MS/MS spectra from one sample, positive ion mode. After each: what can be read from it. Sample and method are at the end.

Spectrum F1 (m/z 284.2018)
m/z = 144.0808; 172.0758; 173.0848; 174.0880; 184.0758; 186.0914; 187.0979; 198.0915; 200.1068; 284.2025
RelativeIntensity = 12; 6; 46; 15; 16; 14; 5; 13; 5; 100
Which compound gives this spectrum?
By mass alone: 144.0808 C10H10N+. No confident formula. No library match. Observed at 11.2 min.

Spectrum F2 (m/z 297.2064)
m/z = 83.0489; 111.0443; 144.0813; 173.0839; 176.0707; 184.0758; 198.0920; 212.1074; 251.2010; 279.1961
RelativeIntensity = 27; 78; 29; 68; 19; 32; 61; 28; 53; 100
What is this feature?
Neutral losses: H2O to 279.1961, CH2O2 to 251.2010. By mass alone: 144.0813 C10H10N+, 111.0443 C6H7O2+, 83.0489 C5H7O+. No confident formula. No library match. Observed at 11.4 min.

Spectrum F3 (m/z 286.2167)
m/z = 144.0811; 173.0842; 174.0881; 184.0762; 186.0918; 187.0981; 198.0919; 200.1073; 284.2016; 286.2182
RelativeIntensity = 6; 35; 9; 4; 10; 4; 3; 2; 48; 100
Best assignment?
[M+H]+ of C19H27NO, probably HMNQ, CCCCCCCCCc1[nH]c2ccccc2c(=O)c1C. Observed at 11.5 min.

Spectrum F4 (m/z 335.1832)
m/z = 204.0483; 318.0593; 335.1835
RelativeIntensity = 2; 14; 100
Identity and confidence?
Best ion formula, uncertain: C17H28NaO5+. This ion alone may not settle the call. Observed at 11.6 min.

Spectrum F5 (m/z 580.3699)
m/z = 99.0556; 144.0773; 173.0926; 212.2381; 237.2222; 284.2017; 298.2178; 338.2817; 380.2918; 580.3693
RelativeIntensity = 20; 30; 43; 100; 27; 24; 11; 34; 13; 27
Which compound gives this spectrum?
By mass alone: 173.0926 C7H13N2O3+, 144.0773 C5H10N3O2+, 99.0556 C4H7N2O+. No confident formula. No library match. Observed at 11.7 min.

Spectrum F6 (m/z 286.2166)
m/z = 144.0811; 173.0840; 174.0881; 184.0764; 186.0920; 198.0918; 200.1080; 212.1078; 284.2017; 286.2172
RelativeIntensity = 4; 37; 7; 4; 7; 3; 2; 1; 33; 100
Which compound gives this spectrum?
Peaks explained: 186.0920 C12H12NO+, 144.0811 C10H10N+. [M+H]+ of C19H27NO, probably HMNQ, CCCCCCCCCc1[nH]c2ccccc2c(=O)c1C. (p = 0.78). Observed at 11.9 min.
Ranked candidates for C19H27NO [M+H]+: HMNQ, CCCCCCCCCc1[nH]c2ccccc2c(=O)c1C 78%; 3-methyl-2-nonan-5-yl-1H-quinolin-4-one, CCCCC(CCCC)c1[nH]c2ccccc2c(=O)c1C 5%; none of these 17%

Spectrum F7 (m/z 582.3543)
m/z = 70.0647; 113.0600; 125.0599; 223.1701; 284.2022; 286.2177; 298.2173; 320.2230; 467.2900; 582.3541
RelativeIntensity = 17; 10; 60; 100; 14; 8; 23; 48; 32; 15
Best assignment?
Fragment formulas: 320.2230 C19H30NO3+, 223.1701 C14H23O2+, 125.0599 C7H9O2+. C33H48N3O6+; most likely C33H47N3O6 as [M+H]+. No structure assigned. (p = 0.70). Observed at 11.9 min.

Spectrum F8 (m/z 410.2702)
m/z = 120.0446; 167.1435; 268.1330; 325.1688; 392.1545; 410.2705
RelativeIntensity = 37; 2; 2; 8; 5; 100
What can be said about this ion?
Assigned ions: 268.1330 C17H18NO2+, 167.1435 C11H19O+, 120.0446 C7H6NO+. Best ion formula, uncertain: C26H36NO3+. (p = 0.60). Observed at 12.0 min.

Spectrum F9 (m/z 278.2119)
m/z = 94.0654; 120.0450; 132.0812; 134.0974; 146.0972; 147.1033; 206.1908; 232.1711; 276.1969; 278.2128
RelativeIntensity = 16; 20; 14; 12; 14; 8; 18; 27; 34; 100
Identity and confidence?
Neutral losses: C2H6O to 232.1711. Assigned ions: 206.1908 C14H24N+, 146.0972 C10H12N+, 134.0974 C9H12N+, 132.0812 C9H10N+, 120.0450 C7H6NO+, 94.0654 C6H8N+. C17H28NO2+; most likely C17H27NO2 as [M+H]+. No structure assigned. (p = 0.92). Observed at 12.1 min.
Ranked candidates for C17H27NO2 [M+H]+: CCCCCCCCNc1ccc(C(=O)CCO)cc1 (in silico) 6%; 4-decyl-1-methylpyridin-1-ium-3-carboxylate, CCCCCCCCCCc1cc[n+](C)cc1C(=O)[O-] 4%; none of these 90%

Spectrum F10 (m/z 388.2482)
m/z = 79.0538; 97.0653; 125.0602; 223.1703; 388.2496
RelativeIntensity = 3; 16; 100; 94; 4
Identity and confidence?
Best ion formula, uncertain: C23H34NO4+. (p = 0.79). Observed at 12.1 min.

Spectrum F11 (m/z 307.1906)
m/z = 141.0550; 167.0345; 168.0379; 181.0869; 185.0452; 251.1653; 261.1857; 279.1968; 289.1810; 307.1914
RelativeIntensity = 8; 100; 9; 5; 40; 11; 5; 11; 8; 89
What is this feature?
Neutral losses: CO to 279.1968. Fragment formulas: 289.1810 C18H25O3+, 279.1968 C17H27O3+, 261.1857 C17H25O2+, 251.1653 C15H23O3+, 167.0345 C8H7O4+, 141.0550 C7H9O3+. C18H27O4+; most likely C18H26O4 as [M+H]+. No structure assigned. (p = 0.80). Observed at 12.2 min.
Ranked candidates for C18H26O4 [M+H]+: 1-(2-hydroxy-5-propanoylfuran-3-yl)-2-methyldec-2-en-1-one, CCCCCCCC=C(C)C(=O)c1cc(C(=O)CC)oc1O 20%; Iso-malleicyprol, CCCCCCCC=C(C)C(=O)c1cc(C2(O)CC2)oc1O 17%; none of these 63%

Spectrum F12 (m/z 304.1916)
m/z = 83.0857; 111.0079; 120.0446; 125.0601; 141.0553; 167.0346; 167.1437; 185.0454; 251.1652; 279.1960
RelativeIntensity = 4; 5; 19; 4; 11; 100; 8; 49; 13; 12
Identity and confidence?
By mass alone: 167.1437 C11H19O+, 141.0553 C7H9O3+. No confident formula. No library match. Observed at 12.2 min.

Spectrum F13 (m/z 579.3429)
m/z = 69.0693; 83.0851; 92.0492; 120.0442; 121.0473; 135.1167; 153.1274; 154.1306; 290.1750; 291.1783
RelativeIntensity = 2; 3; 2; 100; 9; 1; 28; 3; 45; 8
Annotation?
Main product ions: 290.1750 C17H24NO3+, 153.1274 C10H17O+, 120.0442 C7H6NO+. Best ion formula, uncertain: C34H47N2O6+. (p = 0.65). Observed at 12.4 min.

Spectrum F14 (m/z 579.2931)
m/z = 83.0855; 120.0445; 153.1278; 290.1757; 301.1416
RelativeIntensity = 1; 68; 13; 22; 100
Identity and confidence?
Fragments: 301.1416 C16H22NaO4+, 153.1278 C10H17O+. Best ion formula, uncertain: C32H44NaO8+. (p = 0.62). Observed at 12.6 min.

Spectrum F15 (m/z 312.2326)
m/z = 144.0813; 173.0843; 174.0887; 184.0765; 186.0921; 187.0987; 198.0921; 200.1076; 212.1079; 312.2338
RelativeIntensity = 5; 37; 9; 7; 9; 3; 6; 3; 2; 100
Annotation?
Peaks explained: 198.0921 C13H12NO+, 186.0921 C12H12NO+, 184.0765 C12H10NO+, 144.0813 C10H10N+. Tentatively CCCCCCCCC=CCc1[nH]c2ccccc2c(=O)c1C or a related isomer (C21H29NO, [M+H]+). (p = 0.56). Observed at 12.6 min.
Ranked candidates for C21H29NO [M+H]+: CCCCCCCCC=CCc1[nH]c2ccccc2c(=O)c1C 56%; CCCCCCCC=CCCc1cc(=O)c2ccccc2n1C (in silico) 4%; none of these 40%

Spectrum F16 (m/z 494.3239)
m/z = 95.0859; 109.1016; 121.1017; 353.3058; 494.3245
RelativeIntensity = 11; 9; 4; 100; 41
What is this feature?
Neutral losses: C2H8NO4P to 353.3058. Fragment formulas: 353.3058 C22H41O3+, 95.0859 C7H11+. Best ion formula, uncertain: C24H49NO7P+. (p = 0.89). Observed at 12.6 min.

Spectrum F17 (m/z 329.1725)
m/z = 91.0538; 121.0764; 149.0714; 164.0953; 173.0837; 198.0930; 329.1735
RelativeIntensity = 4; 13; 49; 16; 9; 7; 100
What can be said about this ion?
The ion is C18H26NaO4+. This ion alone may not settle the call. Observed at 12.8 min.

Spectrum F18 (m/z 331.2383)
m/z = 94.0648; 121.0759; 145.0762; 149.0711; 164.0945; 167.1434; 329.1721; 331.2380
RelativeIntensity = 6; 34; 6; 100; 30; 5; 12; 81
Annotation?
Fragments: 149.0711 C8H9N2O+, 121.0759 C7H9N2+, 94.0648 C6H8N+. Best ion formula, uncertain: C20H31N2O2+. (p = 0.82). Observed at 12.9 min.

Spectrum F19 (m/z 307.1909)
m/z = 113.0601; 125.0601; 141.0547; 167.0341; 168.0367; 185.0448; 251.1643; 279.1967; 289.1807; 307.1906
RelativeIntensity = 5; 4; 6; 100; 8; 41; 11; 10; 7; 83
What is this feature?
Main product ions: 251.1643 C15H23O3+, 167.0341 C8H7O4+. C18H27O4+; most likely C18H26O4 as [M+H]+. No structure assigned. (p = 0.80). Observed at 12.9 min.
Ranked candidates for C18H26O4 [M+H]+: 1-(2-hydroxy-5-propanoylfuran-3-yl)-2-methyldec-2-en-1-one, CCCCCCCC=C(C)C(=O)c1cc(C(=O)CC)oc1O 20%; Iso-malleicyprol, CCCCCCCC=C(C)C(=O)c1cc(C2(O)CC2)oc1O 17%; none of these 63%

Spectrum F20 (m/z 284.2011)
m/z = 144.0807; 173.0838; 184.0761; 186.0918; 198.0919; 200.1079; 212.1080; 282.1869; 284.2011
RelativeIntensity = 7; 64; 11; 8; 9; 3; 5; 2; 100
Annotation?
Peaks explained: 212.1080 C14H14NO+, 200.1079 C13H14NO+, 198.0919 C13H12NO+, 186.0918 C12H12NO+, 184.0761 C12H10NO+, 144.0807 C10H10N+. Tentatively 3-methyl-2-[(E)-non-2-enyl]-1H-quinolin-4-one, CCCCCCC=CCc1[nH]c2ccccc2c(=O)c1C (C19H25NO, [M+H]+). (p = 0.61). Observed at 13.0 min.
Ranked candidates for C19H25NO [M+H]+: 3-methyl-2-[(E)-non-2-enyl]-1H-quinolin-4-one, CCCCCCC=CCc1[nH]c2ccccc2c(=O)c1C 61%; 2-methyl-3-[(Z)-non-2-enyl]-1H-quinolin-4-one, CCCCCCC=CCc1c(C)[nH]c2ccccc2c1=O 6%; none of these 33%

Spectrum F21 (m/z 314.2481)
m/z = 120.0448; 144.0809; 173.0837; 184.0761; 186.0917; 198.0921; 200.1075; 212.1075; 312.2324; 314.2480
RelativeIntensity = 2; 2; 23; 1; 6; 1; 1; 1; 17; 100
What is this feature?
Fragment formulas: 186.0917 C12H12NO+, 120.0448 C7H6NO+. Tentatively 3-methyl-2-undecyl-1H-quinolin-4-one, CCCCCCCCCCCc1[nH]c2ccccc2c(=O)c1C or a related isomer (C21H31NO, [M+H]+). Class: Quinolines and derivatives. (p = 0.70). Observed at 13.1 min.
Ranked candidates for C21H31NO [M+H]+: 3-methyl-2-undecyl-1H-quinolin-4-one, CCCCCCCCCCCc1[nH]c2ccccc2c(=O)c1C 70%; none of these 30%

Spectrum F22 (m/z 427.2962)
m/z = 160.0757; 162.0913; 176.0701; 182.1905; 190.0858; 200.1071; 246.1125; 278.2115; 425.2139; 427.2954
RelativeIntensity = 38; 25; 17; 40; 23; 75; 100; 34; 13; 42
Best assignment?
Tentative formulas, best first: C26H39N2O3+, score 0.65. Top candidate: [M+H]+ of C26H38N2O3. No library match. Observed at 14.0 min.

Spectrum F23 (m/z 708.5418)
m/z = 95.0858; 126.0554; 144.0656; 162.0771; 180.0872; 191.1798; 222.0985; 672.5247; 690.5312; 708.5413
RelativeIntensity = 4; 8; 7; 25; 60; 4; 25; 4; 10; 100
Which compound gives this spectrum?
Neutral losses: H2O to 690.5312. Fragment formulas: 690.5312 C41H72NO7+, 191.1798 C14H23+, 180.0872 C6H14NO5+, 162.0771 C6H12NO4+, 144.0656 C6H10NO3+, 126.0554 C6H8NO2+. Tentatively Bacteriohopanetetrol carbapseudopentose ether, CC(CCC(O)C(O)C(O)COC1C(N)C(O)C(O)C1(O)CO)C1CCC2(C)C1CCC1(C)C2CCC2C3(C)CCCC(C)(C)C3CCC21C (C41H73NO8, [M+H]+). (p = 0.66). Observed at 14.3 min.
Ranked candidates for C41H73NO8 [M+H]+: Bacteriohopanetetrol carbapseudopentose ether, CC(CCC(O)C(O)C(O)COC1C(N)C(O)C(O)C1(O)CO)C1CCC2(C)C1CCC1(C)C2CCC2C3(C)CCCC(C)(C)C3CCC21C 66%; Bacteriohopanetetrol glucosamine, CC(CCC(O)C(O)C(O)COC1OC(CO)C(O)C(O)C1N)C1CCC2(C)C1CCC1(C)C2CCC2C3(C)CCCC(C)(C)C3CCC21C 4%; none of these 30%

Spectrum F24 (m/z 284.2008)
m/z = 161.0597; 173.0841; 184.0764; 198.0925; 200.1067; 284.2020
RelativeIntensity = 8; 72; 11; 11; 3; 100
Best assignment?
Fragment formulas: 200.1067 C13H14NO+, 198.0925 C13H12NO+, 184.0764 C12H10NO+. Tentatively 3-methyl-2-[(E)-non-2-enyl]-1H-quinolin-4-one, CCCCCCC=CCc1[nH]c2ccccc2c(=O)c1C or a related isomer (C19H25NO, [M+H]+). Class: Quinolines and derivatives. (p = 0.50). Observed at 14.3 min.
Ranked candidates for C19H25NO [M+H]+: 3-methyl-2-[(E)-non-2-enyl]-1H-quinolin-4-one, CCCCCCC=CCc1[nH]c2ccccc2c(=O)c1C 30%; none of these 70%

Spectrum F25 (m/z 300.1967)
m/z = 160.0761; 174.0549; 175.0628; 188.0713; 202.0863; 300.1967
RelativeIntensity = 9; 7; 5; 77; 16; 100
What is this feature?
C19H26NO2+; most likely C19H25NO2 as [M+H]+. No structure assigned. This scan alone may not settle the call. (p = 0.74). Observed at 14.7 min.
Ranked candidates for C19H25NO2 [M+H]+: 1-hydroxy-3-methyl-2-[(E)-non-2-enyl]quinolin-4-one, CCCCCCC=CCc1c(C)c(=O)c2ccccc2n1O 25%; CCCCCCC=CCc1[nH]c2ccccc2c(=O)c1OC (in silico) 3%; none of these 72%

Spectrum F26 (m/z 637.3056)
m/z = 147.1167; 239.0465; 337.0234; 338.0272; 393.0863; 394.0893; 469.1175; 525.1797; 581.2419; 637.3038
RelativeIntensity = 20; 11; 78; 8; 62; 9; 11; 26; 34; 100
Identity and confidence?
Assigned ions: 581.2419 C29H43O8P2+, 525.1797 C25H35O8P2+, 393.0863 C15H23O8P2+, 337.0234 C11H15O8P2+. Best ion formula, uncertain: C33H51O8P2+. (p = 0.58). Observed at 15.7 min.
Ranked candidates for C33H50O8P2 [M+H]+: CC(C)(C)c1ccc(OP2(=O)OCC3(CO2)COP(=O)(Oc2ccc(C(C)(C)C)cc2C(C)(C)C)OC3)c(C(C)(C)C)c1 47%; none of these 53%

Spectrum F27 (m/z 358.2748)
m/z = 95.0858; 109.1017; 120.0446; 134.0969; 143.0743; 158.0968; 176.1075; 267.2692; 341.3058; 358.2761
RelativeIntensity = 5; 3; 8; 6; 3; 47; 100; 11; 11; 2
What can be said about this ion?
Fragments: 176.1075 C11H14NO+, 158.0968 C11H12N+, 134.0969 C9H12N+, 120.0446 C7H6NO+. Best ion formula, uncertain: C23H36NO2+. (p = 0.61). Observed at 16.5 min.

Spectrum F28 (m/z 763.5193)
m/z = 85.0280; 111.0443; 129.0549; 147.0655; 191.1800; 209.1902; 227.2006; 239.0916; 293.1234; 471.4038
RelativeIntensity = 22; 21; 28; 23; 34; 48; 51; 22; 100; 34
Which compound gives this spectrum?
Assigned ions: 293.1234 C12H21O8+, 227.2006 C14H27O2+, 209.1902 C14H25O+. Tentatively CCCCCCCCCCCC(CC(=O)O)OC(=O)CC(CCCCCCCCCCC)OC1OC(C)C(O)C(O)C1OC1OC(C)C(O)C(O)C1O or a related isomer (C40H74O13, [M+H]+). (p = 0.53). Observed at 17.5 min.
Ranked candidates for C40H74O13 [M+H]+: CCCCCCCCCCCC(CC(=O)O)OC(=O)CC(CCCCCCCCCCC)OC1OC(C)C(O)C(O)C1OC1OC(C)C(O)C(O)C1O 53%; none of these 47%

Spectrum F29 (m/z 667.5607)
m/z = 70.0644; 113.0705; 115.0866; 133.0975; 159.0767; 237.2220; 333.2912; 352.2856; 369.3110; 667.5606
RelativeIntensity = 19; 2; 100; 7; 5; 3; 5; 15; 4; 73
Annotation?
C39H75N2O6+; most likely C39H74N2O6 as [M+H]+. No structure assigned. Class: Carboxylic acids and derivatives. (p = 0.86). Observed at 17.7 min.
Ranked candidates for C39H74N2O6 [M+H]+: CCCCCCC=CCCCCCCCC(O)CC(=O)OC(CCCCCCCCCCCCC)CC(=O)NC(CCCN)C(=O)O (in silico) 11%; none of these 89%

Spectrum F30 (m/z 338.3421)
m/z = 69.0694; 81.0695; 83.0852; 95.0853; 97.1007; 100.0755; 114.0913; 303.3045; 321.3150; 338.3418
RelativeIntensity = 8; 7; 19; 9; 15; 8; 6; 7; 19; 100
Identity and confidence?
Neutral losses: NH3 to 321.3150, H2O + NH3 to 303.3045. Main product ions: 321.3150 C22H41O+, 97.1007 C7H13+, 83.0852 C6H11+. Tentatively the lipid FA 22:1 amide (C22H43NO, [M+H]+). (p = 0.55). Observed at 17.7 min.

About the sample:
Sample origin: Burkholderia thailandensis
Acquired on: impact II
Preparation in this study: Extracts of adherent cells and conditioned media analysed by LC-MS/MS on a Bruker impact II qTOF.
This injection: strain: E264; material: bacterial culture extract
Title: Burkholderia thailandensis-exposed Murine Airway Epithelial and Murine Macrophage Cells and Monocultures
